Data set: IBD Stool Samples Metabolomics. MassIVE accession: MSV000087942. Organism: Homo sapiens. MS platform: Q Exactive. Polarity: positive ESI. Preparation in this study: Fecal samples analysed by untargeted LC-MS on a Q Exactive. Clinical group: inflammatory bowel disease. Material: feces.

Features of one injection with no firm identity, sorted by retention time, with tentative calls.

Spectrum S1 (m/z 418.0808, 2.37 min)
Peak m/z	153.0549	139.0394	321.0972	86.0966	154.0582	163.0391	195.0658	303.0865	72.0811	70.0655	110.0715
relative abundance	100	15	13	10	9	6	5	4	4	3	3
Small ions: 153.0549 C8H9O3+, 139.0394 C7H7O3+, 86.0966 C5H12N+.

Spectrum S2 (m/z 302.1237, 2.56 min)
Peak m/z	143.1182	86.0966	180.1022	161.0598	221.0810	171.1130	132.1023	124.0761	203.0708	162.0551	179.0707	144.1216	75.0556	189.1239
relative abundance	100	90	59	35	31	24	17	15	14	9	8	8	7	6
Small ions: 171.1130 C8H15N2O2+, 143.1182 C7H15N2O+, 132.1023 C6H14NO2+, 124.0761 C7H10NO+, 86.0966 C5H12N+, 75.0556 C2H7N2O+.

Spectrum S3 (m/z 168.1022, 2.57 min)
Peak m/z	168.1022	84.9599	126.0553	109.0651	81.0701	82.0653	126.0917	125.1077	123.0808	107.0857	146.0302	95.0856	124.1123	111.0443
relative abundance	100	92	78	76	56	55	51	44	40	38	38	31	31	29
The ion is C9H14NO2+. Confidence 0.99.
Annotated peaks: 168.1022 precursor; 126.0917 C7H12NO+; 126.0553 C6H8NO2+; 124.1123 C8H14N+; 123.0808 C8H11O+; 111.0443 C6H7O2+; 109.0651 C7H9O+; 107.0857 C8H11+; 95.0856 C7H11+; 82.0653 C5H8N+; 81.0701 C6H9+

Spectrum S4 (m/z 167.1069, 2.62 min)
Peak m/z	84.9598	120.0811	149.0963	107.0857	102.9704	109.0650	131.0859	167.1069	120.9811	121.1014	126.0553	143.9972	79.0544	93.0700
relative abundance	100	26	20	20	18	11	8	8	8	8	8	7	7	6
Losses from the precursor: H2O to 149.0963, C2H4O2 to 107.0857. Small ions: 149.0963 C10H13O+, 121.1014 C9H13+, 120.0811 C8H10N+, 109.0650 C7H9O+, 107.0857 C8H11+, 93.0700 C7H9+, 79.0544 C6H7+.

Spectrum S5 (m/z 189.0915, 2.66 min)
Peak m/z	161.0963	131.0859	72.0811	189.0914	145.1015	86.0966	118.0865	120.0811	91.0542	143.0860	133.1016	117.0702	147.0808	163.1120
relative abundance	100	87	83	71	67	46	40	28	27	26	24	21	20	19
Losses from the precursor: CO to 161.0963, C2H2O to 147.0808, CO2 to 145.1015, CH2O2 to 143.0860. Small ions: 145.1015 C11H13+, 143.0860 C11H11+, 133.1016 C10H13+, 131.0859 C10H11+, 120.0811 C8H10N+, 117.0702 C9H9+, 91.0542 C7H7+, 86.0966 C5H12N+, 72.0811 C4H10N+.

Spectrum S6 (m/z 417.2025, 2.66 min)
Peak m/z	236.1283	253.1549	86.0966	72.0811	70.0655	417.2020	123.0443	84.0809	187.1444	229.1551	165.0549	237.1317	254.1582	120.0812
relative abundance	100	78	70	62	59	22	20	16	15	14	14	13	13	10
C22H29N2O6+; most likely C22H28N2O6 as [M+H]+. No structure assigned. Confidence 0.89.
Annotated peaks: 417.2020 precursor; 253.1549 C13H21N2O3+; 236.1283 C13H18NO3+; 229.1551 C11H21N2O3+; 187.1444 C9H19N2O2+; 165.0549 C9H9O3+; 123.0443 C7H7O2+; 120.0812 C8H10N+; 86.0966 C5H12N+; 84.0809 C5H10N+; 72.0811 C4H10N+; 70.0655 C4H8N+
Possible structures for C22H28N2O6 [M+H]+ (probability): 15% O=C(CCc1ccc(O)c(O)c1)NCCCCNC(=O)CCc1ccc(O)c(O)c1 (in silico); 5% O=C(CCc1ccc(O)cc1O)NCCCCNC(=O)CCc1ccc(O)cc1O; 80% none of these

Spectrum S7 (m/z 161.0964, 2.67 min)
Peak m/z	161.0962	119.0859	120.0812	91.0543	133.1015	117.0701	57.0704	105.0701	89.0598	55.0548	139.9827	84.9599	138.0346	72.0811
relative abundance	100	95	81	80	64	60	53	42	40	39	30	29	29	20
Losses from the precursor: CO to 133.1015, C2H2O to 119.0859. Small ions: 133.1015 C10H13+, 120.0812 C8H10N+, 119.0859 C9H11+, 117.0701 C9H9+, 105.0701 C8H9+, 91.0543 C7H7+, 55.0548 C4H7+.

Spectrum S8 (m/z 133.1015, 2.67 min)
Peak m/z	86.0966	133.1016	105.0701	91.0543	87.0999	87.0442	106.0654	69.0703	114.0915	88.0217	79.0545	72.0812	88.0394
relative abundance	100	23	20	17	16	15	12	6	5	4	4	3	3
Losses from the precursor: C2H4 to 105.0701, C3H6 to 91.0543. Small ions: 105.0701 C8H9+, 91.0543 C7H7+.

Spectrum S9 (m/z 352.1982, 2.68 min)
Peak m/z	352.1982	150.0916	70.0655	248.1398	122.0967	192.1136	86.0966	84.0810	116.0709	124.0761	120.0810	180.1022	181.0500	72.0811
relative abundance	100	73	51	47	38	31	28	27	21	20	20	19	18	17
Ion formula probably C16H26N5O4+. Confidence 0.55.
Annotated peaks: 352.1982 precursor; 248.1398 C13H18N3O2+; 192.1136 C10H14N3O+; 181.0500 C9H9O4+; 180.1022 C10H14NO2+; 150.0916 C9H12NO+; 124.0761 C7H10NO+; 122.0967 C8H12N+; 120.0810 C8H10N+; 116.0709 C5H10NO2+; 86.0966 C5H12N+; 84.0810 C5H10N+; 72.0811 C4H10N+; 70.0655 C4H8N+

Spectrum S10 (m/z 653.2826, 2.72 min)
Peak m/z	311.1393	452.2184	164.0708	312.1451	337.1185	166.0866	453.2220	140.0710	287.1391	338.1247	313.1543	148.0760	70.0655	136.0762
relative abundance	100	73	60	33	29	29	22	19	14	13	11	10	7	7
Small ions: 166.0866 C9H12NO2+, 140.0710 C7H10NO2+, 136.0762 C8H10NO+, 70.0655 C4H8N+.

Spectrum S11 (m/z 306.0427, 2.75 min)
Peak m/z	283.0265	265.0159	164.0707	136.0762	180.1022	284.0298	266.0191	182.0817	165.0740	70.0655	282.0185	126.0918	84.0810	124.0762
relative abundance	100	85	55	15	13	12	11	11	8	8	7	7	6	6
Small ions: 136.0762 C8H10NO+, 84.0810 C5H10N+, 70.0655 C4H8N+.

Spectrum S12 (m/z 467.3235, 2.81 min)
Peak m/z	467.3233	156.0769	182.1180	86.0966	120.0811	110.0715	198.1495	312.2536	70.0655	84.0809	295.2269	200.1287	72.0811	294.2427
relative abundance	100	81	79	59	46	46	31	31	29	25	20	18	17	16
Tentative formulas, best first: C24H43N4O5+, score 0.66. The first would be C24H42N4O5 as [M+H]+. Assuming C24H43N4O5+: main product ions: 312.2536 C18H34NO3+, 295.2269 C18H31O3+, 294.2427 C18H32NO2+, 200.1287 C10H18NO3+, 198.1495 C11H20NO2+, 182.1180 C10H16NO2+, 156.0769 C6H10N3O2+, 120.0811 C8H10N+, 110.0715 C5H8N3+, 86.0966 C5H12N+, 84.0809 C5H10N+, 72.0811 C4H10N+, 70.0655 C4H8N+.

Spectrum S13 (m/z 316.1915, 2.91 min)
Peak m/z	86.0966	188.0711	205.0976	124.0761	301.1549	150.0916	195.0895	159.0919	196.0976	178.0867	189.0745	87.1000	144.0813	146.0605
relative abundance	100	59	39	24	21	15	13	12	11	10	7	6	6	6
Small ions: 150.0916 C9H12NO+, 144.0813 C10H10N+, 124.0761 C7H10NO+, 86.0966 C5H12N+.

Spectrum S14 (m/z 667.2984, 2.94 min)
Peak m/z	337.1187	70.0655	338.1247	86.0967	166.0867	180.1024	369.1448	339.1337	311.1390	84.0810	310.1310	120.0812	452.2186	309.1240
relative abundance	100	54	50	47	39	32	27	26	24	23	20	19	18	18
Ion formula probably C34H43N4O10+. Confidence 0.72.
Annotated peaks: 452.2186 C25H30N3O5+; 369.1448 C20H21N2O5+; 339.1337 C19H19N2O4+; 337.1187 C19H17N2O4+; 311.1390 C18H19N2O3+; 310.1310 C18H18N2O3+•; 309.1240 C18H17N2O3+; 180.1024 C10H14NO2+; 166.0867 C9H12NO2+; 120.0812 C8H10N+; 86.0967 C5H12N+; 84.0810 C5H10N+; 70.0655 C4H8N+

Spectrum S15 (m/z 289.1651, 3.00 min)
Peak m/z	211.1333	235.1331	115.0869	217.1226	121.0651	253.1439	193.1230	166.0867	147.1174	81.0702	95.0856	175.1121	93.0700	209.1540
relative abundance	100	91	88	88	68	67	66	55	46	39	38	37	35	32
Losses from the precursor: 2 H2O to 253.1439, 3 H2O to 235.1331. Small ions: 166.0867 C9H12NO2+, 115.0869 C5H11N2O+, 95.0856 C7H11+, 93.0700 C7H9+, 81.0702 C6H9+.

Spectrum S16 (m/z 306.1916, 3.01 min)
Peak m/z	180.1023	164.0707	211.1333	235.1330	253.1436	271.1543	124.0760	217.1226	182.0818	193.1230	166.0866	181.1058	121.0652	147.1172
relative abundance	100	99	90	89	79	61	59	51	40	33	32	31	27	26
The ion is C14H28NO6+. A better scan would help confirm this. Confidence 0.97.
Annotated peaks: 271.1543 C14H23O5+; 253.1436 C14H21O4+; 235.1330 C14H19O3+; 217.1226 C14H17O2+; 211.1333 C12H19O3+; 193.1230 C12H17O2+; 166.0866 C9H12NO2+; 164.0707 C9H10NO2+; 147.1172 C11H15+; 121.0652 C8H9O+

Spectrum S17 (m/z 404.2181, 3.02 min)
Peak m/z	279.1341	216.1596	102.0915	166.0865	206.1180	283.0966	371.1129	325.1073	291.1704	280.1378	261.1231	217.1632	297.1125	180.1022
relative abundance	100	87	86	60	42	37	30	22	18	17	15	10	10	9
Tentative formulas, best first: C21H30N3O5+, score 0.53. The first would be C21H29N3O5 as [M+H]+. Assuming C21H30N3O5+: peaks explained: 297.1125 C18H17O4+, 291.1704 C16H23N2O3+, 279.1341 C14H19N2O4+, 261.1231 C14H17N2O3+, 216.1596 C11H22NO3+, 206.1180 C12H16NO2+, 180.1022 C10H14NO2+, 166.0865 C9H12NO2+, 102.0915 C5H12NO+.

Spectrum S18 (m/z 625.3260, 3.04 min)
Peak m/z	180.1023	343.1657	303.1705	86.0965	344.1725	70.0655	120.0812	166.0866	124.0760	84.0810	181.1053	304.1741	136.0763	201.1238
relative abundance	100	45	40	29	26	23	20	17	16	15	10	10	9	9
Ion formula probably C33H45N4O8+. This spectrum alone may not be enough to confirm it. Confidence 0.67.
Annotated peaks: 343.1657 C19H23N2O4+; 303.1705 C17H23N2O3+; 201.1238 C9H17N2O3+; 180.1023 C10H14NO2+; 166.0866 C9H12NO2+; 136.0763 C8H10NO+; 124.0760 C7H10NO+; 120.0812 C8H10N+; 86.0965 C5H12N+; 84.0810 C5H10N+; 70.0655 C4H8N+

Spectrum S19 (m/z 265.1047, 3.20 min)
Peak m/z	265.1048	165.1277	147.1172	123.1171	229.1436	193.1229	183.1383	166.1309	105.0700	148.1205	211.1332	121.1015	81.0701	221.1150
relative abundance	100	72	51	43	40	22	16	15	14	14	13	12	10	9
C12H18NaO5+; most likely C12H18O5 as [M+Na]+. No structure assigned. Confidence 0.90.
Annotated peaks: 265.1048 precursor; 221.1150 C11H18NaO3+; 147.1172 C11H15+; 123.1171 C9H15+; 121.1015 C9H13+; 105.0700 C8H9+; 81.0701 C6H9+

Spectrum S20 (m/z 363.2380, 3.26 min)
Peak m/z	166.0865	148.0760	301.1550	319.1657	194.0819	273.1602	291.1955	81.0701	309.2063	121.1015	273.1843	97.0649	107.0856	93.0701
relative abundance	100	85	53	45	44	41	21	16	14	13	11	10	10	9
Ion formula probably C18H35O7+. This ion alone may not settle the call. Some main peaks are unassigned, so the spectrum may be mixed.

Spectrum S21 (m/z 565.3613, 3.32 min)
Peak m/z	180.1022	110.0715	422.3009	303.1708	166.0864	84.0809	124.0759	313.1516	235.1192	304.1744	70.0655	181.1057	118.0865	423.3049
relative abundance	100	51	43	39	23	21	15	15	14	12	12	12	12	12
Tentative formulas, best first: C29H49N4O7+, score 0.43. Small ions: 124.0759 C7H10NO+, 118.0865 C5H12NO2+, 110.0715 C5H8N3+, 84.0809 C5H10N+, 70.0655 C4H8N+.

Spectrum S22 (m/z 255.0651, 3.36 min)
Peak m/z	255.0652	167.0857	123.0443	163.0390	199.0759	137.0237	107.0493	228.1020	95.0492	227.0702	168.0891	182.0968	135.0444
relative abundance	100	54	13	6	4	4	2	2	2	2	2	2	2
Tentatively Daidzein, O=c1c(-c2ccc(O)cc2)coc2cc(O)ccc12 or a related isomer (C15H10O4, [M+H]+). Confidence 0.64.
Annotated peaks: 255.0652 precursor; 199.0759 C13H11O2+; 167.0857 C13H11+; 163.0390 C9H7O3+; 137.0237 C7H5O3+; 123.0443 C7H7O2+; 107.0493 C7H7O+
Possible structures for C15H10O4 [M+H]+ (probability): 38% Daidzein, O=c1c(-c2ccc(O)cc2)coc2cc(O)ccc12; 11% Hispidol, O=C1C(=Cc2ccc(O)cc2)Oc2cc(O)ccc21; 4% O=C1C(=Cc2ccccc2O)Oc2cc(O)ccc21; 3% O=C1C(=Cc2ccccc2O)Oc2ccc(O)cc21; 44% none of these

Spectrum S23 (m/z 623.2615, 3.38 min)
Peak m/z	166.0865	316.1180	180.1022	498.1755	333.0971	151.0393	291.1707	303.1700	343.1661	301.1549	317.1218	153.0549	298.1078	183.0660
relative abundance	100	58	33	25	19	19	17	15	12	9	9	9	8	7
Tentative formulas, best first: C28H44N2NaO10S+, score 0.20. Small ions: 153.0549 C8H9O3+.

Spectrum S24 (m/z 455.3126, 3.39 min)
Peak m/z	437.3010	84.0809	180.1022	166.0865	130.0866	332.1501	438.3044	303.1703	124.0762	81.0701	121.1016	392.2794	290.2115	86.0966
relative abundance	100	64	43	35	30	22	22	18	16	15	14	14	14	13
Ion formula probably C24H43N2O6+. A better scan would help confirm this. Confidence 0.86.
Annotated peaks: 437.3010 C24H41N2O5+; 392.2794 C23H38NO4+; 290.2115 C18H28NO2+; 180.1022 C10H14NO2+; 166.0865 C9H12NO2+; 130.0866 C6H12NO2+; 124.0762 C7H10NO+; 121.1016 C9H13+; 86.0966 C5H12N+; 84.0809 C5H10N+; 81.0701 C6H9+

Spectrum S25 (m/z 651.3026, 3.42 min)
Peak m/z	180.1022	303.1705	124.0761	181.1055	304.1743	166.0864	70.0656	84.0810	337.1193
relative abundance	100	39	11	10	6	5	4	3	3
Ion formula probably C34H43N4O9+. This ion alone may not settle the call. Confidence 0.82.
Annotated peaks: 303.1705 C17H23N2O3+; 180.1022 C10H14NO2+; 166.0864 C9H12NO2+; 124.0761 C7H10NO+

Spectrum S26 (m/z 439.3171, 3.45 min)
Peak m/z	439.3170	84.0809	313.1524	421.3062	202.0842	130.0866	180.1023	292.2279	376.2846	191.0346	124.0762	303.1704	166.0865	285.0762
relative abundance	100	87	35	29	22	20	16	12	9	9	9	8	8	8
Losses from the precursor: H2O to 421.3062. Small ions: 130.0866 C6H12NO2+, 124.0762 C7H10NO+, 84.0809 C5H10N+.

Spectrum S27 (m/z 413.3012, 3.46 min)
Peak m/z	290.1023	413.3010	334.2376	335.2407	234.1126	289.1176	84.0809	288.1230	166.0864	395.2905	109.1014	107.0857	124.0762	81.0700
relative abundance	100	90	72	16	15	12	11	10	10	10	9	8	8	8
Ion formula probably C22H41N2O5+. This spectrum alone may not be enough to confirm it.

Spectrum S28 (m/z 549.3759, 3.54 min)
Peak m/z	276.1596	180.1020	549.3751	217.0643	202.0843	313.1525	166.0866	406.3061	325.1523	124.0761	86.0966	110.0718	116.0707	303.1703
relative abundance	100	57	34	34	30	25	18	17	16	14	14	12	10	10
Small ions: 166.0866 C9H12NO2+, 124.0761 C7H10NO+, 116.0707 C5H10NO2+, 110.0718 C5H8N3+, 86.0966 C5H12N+.

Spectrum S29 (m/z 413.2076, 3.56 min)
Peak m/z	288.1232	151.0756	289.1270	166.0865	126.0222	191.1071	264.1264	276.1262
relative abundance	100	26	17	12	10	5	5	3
Ion formula probably C23H29N2O5+. This spectrum alone may not be enough to confirm it. Confidence 0.62.
Annotated peaks: 288.1232 C16H18NO4+; 191.1071 C12H15O2+; 166.0865 C9H12NO2+; 151.0756 C9H11O2+
Possible structures for C23H28N2O5 [M+H]+ (probability): 32% Reserpiline, COC(=O)C1=COC(C)C2CN3CCc4c([nH]c5cc(OC)c(OC)cc45)C3CC12; 68% none of these
